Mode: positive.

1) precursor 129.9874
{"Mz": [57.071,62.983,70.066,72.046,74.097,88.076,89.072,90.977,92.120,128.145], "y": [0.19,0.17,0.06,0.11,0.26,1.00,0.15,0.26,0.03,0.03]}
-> Unknown. It comes off at 715 s.

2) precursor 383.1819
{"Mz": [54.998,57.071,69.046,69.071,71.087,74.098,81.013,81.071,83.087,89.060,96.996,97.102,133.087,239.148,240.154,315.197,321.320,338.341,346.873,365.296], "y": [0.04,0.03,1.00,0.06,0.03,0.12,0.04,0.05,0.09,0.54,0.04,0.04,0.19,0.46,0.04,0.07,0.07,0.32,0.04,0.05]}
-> Low-mass fragments fit 89.060 C4H9O2+, 74.098 C4H12N+, 69.046 C3H5N2+. It comes off at 707 s.

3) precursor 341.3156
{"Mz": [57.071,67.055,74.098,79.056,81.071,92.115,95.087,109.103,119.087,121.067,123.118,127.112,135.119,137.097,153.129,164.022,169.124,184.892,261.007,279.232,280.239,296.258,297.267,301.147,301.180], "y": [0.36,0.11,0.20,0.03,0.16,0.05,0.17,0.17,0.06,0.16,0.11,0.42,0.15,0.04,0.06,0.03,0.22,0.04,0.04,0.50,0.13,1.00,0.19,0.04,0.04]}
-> Precursor loses C2H7N to 296.258. Low-mass fragments fit 57.071 C4H9+. Tentative formulas, best first: C20H41N2O2+ (36% of fragment height). It comes off at 709 s.

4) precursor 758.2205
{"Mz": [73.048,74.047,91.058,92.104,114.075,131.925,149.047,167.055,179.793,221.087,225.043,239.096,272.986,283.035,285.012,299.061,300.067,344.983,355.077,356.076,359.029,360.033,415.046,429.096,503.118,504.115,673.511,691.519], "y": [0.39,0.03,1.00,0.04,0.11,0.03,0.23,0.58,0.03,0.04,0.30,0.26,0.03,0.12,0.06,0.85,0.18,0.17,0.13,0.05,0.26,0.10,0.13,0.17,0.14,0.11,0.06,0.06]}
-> Likely siloxane background ion. It comes off at 712 s.

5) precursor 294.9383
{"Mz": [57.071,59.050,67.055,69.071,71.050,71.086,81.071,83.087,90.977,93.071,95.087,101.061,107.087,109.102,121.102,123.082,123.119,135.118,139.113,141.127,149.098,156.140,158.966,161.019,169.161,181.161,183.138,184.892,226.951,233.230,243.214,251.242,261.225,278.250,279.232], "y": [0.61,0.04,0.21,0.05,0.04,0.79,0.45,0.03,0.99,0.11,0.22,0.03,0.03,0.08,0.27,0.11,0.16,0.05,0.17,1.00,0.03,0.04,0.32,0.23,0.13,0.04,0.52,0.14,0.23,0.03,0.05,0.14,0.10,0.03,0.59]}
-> Likely inorganic or metal-containing ion. This scan alone may not settle the call. It comes off at 711 s.

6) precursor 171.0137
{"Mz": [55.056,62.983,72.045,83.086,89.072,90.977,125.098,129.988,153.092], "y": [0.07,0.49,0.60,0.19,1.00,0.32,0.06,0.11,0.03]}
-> Not annotated. It comes off at 712 s.

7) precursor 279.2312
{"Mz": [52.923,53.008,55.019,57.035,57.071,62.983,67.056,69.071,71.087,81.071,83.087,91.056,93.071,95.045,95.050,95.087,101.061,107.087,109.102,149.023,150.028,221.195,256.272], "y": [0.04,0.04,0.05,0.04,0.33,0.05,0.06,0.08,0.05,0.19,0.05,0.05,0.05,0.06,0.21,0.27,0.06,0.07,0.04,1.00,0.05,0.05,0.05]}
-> The ion is C18H31O2+. This scan alone may not settle the call. It comes off at 712 s.

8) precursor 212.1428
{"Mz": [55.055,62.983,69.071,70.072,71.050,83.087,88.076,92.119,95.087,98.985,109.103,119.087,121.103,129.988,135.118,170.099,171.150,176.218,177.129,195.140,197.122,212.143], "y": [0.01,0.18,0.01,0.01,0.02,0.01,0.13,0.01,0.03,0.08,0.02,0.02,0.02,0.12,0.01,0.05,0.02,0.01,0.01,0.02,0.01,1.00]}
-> Low-mass fragments fit 135.118 C10H15+, 119.087 C9H11+. It comes off at 710 s.

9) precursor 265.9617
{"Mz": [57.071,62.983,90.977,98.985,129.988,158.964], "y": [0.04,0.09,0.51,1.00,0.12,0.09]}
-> Likely inorganic or metal-containing ion. It comes off at 710 s.

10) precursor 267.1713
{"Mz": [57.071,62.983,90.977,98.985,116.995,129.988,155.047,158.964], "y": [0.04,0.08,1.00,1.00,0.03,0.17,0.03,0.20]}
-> [M+H]+ of C12H27O4P; a weak lead is Tributyl phosphate, CCCCOP(=O)(OCCCC)OCCCC or something close to it. Some main peaks are unassigned, so the spectrum may be mixed. It comes off at 709 s.

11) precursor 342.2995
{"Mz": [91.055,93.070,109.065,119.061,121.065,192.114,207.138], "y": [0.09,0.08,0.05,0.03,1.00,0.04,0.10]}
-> The ion is C20H40NO3+. This scan alone may not settle the call. It comes off at 707 s.
Assigned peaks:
- m/z 91.055 C7H7+
- m/z 93.070 C7H9+
- m/z 109.065 C7H9O+
- m/z 121.065 C8H9O+

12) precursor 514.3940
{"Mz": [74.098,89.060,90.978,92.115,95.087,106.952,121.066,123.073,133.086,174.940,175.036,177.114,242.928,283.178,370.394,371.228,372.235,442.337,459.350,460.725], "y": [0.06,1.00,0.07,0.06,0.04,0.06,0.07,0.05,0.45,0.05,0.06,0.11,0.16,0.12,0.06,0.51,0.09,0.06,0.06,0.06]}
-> [M+NH4]+ of C25H52O9; best candidate, uncertain: CCCCCCCCCOCCOCCOCCOCCOCCOCCOCCOCCO. This scan alone may not settle the call. It comes off at 708 s.
Chance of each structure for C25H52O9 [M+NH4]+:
- CCCCCCCCCOCCOCCOCCOCCOCCOCCOCCOCCO (0.57)
- none of these (0.43)
Assigned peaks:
- m/z 89.060 C4H9O2+
- m/z 121.066 C8H9O+
- m/z 133.086 C6H13O3+
- m/z 371.228 C16H35O9+

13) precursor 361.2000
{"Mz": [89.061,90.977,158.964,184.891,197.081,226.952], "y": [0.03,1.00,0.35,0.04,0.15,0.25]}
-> Tentative composition C21H29O5+. The call may need more than this one scan. Some main peaks are unassigned, so the spectrum may be mixed. It comes off at 707 s.

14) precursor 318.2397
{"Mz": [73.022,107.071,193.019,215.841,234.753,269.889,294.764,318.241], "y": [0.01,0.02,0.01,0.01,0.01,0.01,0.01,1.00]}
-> The ion is C18H33NNaO2+. Another ion of the same compound would help confirm this. It comes off at 708 s.

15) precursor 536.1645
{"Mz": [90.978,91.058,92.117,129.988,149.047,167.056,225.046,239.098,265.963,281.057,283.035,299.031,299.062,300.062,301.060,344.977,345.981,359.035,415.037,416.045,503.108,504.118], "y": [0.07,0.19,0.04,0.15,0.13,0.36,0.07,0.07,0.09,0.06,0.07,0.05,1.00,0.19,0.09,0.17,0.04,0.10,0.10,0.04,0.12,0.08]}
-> Likely siloxane background ion. It comes off at 711 s.

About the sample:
Species named by the depositors: Law enforcement seizures, Powder
Study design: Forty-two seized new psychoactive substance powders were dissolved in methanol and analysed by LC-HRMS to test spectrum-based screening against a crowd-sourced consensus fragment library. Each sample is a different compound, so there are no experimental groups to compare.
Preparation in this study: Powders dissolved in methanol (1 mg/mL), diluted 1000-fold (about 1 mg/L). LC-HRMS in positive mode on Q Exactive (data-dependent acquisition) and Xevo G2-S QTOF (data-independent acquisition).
Extract: methanol
Material: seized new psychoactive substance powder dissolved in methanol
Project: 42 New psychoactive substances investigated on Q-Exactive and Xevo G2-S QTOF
